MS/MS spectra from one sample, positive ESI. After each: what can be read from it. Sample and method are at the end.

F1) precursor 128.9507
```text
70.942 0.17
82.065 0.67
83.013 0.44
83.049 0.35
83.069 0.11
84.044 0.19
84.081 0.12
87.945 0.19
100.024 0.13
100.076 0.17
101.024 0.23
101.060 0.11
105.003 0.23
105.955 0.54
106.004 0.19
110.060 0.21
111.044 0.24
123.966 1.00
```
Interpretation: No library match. No confident formula. tR 4.6 min.

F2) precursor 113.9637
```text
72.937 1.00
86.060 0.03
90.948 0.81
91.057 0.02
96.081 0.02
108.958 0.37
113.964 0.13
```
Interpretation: Reads as iron adduct ion (FeC2H4NO+). (p = 0.97). tR 4.7 min.

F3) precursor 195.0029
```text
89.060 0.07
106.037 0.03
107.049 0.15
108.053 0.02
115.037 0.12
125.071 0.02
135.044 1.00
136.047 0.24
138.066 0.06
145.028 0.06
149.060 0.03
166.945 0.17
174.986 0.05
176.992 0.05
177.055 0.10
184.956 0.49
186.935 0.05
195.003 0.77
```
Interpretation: Reads as calcium adduct ion (CaC7H9NOS+). (p = 0.55). tR 4.7 min.

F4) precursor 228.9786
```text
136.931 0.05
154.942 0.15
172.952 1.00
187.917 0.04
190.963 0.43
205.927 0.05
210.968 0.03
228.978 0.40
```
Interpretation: Reads as inorganic or metal-containing ion. (p = 0.80). tR 4.7 min.

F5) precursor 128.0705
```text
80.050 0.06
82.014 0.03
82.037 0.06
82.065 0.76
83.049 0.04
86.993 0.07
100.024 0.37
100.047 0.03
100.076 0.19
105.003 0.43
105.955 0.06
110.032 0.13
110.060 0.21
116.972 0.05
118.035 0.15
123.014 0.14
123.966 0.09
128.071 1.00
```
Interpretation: Ion formula C6H10NO2+; adduct and structure open. tR 4.7 min.

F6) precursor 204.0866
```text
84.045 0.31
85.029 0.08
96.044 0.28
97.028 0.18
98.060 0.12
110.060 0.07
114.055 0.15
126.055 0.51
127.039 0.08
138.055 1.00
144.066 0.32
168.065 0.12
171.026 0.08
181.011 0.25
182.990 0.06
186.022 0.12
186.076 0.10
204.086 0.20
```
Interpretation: [M+H-H2O]+ of C8H15NO6; probably N-acetylglucosamine, CC(=O)NC1C(O)OC(CO)C(O)C1O or a near isomer. (p = 0.75). tR 4.7 min.
Candidates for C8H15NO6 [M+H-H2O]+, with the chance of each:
- 0.44 N-acetylglucosamine, CC(=O)NC1C(O)OC(CO)C(O)C1O
- 0.05 N-Acetyl-D-Mannosamine, CC(=O)NC(C=O)C(O)C(O)C(O)CO
- 0.51 other

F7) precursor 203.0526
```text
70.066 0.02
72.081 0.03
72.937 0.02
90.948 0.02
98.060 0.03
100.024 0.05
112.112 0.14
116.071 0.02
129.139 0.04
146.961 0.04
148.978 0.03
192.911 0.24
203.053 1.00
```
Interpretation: Ion formula probably C6H12NaO6+. A better scan would help confirm this. tR 4.8 min.

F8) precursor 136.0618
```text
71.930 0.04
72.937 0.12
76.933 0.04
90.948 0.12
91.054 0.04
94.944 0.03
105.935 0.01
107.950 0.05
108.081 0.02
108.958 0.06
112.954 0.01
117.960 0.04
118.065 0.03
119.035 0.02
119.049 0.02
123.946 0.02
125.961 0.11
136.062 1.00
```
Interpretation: Ion formula probably C5H6N5+. tR 4.8 min.

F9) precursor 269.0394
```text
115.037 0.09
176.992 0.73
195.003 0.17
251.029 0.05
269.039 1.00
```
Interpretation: [M+Na]+ of C6H15O8P; best candidate, uncertain: glycero-3-phospho-(1'-glycerol), O=P(O)(OCC(O)CO)OCC(O)CO. (p = 0.51). tR 4.8 min.
Candidates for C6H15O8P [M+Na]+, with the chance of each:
- 0.51 glycero-3-phospho-(1'-glycerol), O=P(O)(OCC(O)CO)OCC(O)CO
- 0.07 bis(1,3-dihydroxypropan-2-yl) hydrogen phosphate, O=P(O)(OC(CO)CO)OC(CO)CO
- 0.04 O=P(O)(OCC(O)CO)OC(CO)CO
- 0.38 other

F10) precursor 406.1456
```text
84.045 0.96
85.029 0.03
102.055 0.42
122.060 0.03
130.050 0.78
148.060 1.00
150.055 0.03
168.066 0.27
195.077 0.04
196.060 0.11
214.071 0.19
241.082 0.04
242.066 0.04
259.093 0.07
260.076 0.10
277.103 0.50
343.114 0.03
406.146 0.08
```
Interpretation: [M+H]+ of C15H23N3O10; best candidate, uncertain: H-gamma-Glu-gamma-Glu-Glu-OH, NC(CCC(=O)NC(CCC(=O)NC(CCC(=O)O)C(=O)O)C(=O)O)C(=O)O. (p = 0.56). tR 4.8 min.
Candidates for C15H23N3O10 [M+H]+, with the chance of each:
- 0.56 H-gamma-Glu-gamma-Glu-Glu-OH, NC(CCC(=O)NC(CCC(=O)NC(CCC(=O)O)C(=O)O)C(=O)O)C(=O)O
- 0.06 H-Glu-Glu-Glu-OH, NC(CCC(=O)O)C(=O)NC(CCC(=O)O)C(=O)NC(CCC(=O)O)C(=O)O
- 0.05 NC(CCC(=O)NC(CCC(=O)O)C(=O)NC(CCC(=O)O)C(=O)O)C(=O)O
- 0.03 NC(CCC(=O)O)C(=O)NC(CCC(=O)NC(CCC(=O)O)C(=O)O)C(=O)O
- 0.30 other

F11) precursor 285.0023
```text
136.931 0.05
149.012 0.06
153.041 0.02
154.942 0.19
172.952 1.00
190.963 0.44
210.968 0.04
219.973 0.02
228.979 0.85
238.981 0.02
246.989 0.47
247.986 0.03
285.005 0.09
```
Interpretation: Reads as inorganic or metal-containing ion. (p = 0.80). tR 4.8 min.

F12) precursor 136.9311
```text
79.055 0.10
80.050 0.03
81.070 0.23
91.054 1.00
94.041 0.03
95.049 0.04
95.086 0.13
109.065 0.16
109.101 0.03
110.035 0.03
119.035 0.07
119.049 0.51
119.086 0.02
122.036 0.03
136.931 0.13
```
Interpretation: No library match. No confident formula. tR 4.8 min.

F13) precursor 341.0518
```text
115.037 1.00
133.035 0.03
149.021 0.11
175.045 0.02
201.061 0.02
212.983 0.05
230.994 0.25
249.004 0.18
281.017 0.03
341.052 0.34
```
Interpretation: [M+Na]+ of C9H18O10S; probably O=S(=O)(O)CC1OC(OCC(O)CO)C(O)C(O)C1O or a near isomer. (p = 0.71). tR 4.8 min.
Candidates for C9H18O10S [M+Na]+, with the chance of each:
- 0.71 O=S(=O)(O)CC1OC(OCC(O)CO)C(O)C(O)C1O
- 0.13 O=S(=O)(O)CC1OC(OC(CO)CO)C(O)C(O)C1O
- 0.16 other

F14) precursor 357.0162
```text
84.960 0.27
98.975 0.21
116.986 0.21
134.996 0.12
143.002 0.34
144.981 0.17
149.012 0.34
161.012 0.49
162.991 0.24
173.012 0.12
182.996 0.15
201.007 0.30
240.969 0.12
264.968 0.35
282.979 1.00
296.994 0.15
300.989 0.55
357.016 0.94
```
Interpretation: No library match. Ranked ion formulas (unconfirmed): C12H15NaO7PS+ (95% of fragment height). Precursor loses C2H4O2 to 296.994. tR 4.9 min.

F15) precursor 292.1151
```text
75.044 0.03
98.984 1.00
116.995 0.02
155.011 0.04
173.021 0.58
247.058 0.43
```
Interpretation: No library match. Ranked ion formulas (unconfirmed): C8H23NO8P+ (95% of fragment height); C13H19NNaO5+ (100% of fragment height). Precursor loses C2H7N to 247.058. tR 4.9 min.

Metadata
Organism: Solanum lycopersicum
MS platform: Q Exactive
Sample metadata: time: 3 days post planting; material: Seedling; extract: methanol-water (1:1); method: Scherzo column, positive ESI, Q Exactive
Study: Tomato Endophyte Positive Mode
